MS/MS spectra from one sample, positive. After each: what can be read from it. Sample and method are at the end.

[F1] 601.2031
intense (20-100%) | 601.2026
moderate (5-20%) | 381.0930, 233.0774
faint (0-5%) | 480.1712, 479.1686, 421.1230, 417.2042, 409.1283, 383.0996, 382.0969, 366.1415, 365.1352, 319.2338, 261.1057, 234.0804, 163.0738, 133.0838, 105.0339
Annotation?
Ion formula probably C32H34NaO10+. This scan alone may not settle the call. Confidence 0.80. tR 7.5 min.
Assigned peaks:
601.2026 = precursor
421.1230 = C22H22NaO7+
381.0930 = C19H18NaO7+
365.1352 = C20H22NaO5+
233.0774 = C11H14NaO4+
105.0339 = C7H5O+

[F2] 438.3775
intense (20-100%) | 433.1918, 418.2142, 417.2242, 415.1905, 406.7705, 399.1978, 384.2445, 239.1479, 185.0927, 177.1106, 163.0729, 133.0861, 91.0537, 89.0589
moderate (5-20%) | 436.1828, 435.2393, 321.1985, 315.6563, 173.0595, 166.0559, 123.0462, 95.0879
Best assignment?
Ion formula probably C23H52NO6+. Much of the strong signal is not assigned to this ion. tR 7.5 min.

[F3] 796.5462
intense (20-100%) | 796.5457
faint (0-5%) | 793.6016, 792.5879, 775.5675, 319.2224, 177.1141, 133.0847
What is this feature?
Ion formula probably C44H79NO9P+. This scan alone may not settle the call. tR 7.5 min.

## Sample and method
Source: Homo sapiens
Instrument: maXis
Study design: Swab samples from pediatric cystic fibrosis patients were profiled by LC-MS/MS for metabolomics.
Method: maXis LC-MS/MS
Clinical group: pediatric cystic fibrosis
Study: Pediatric CF samples
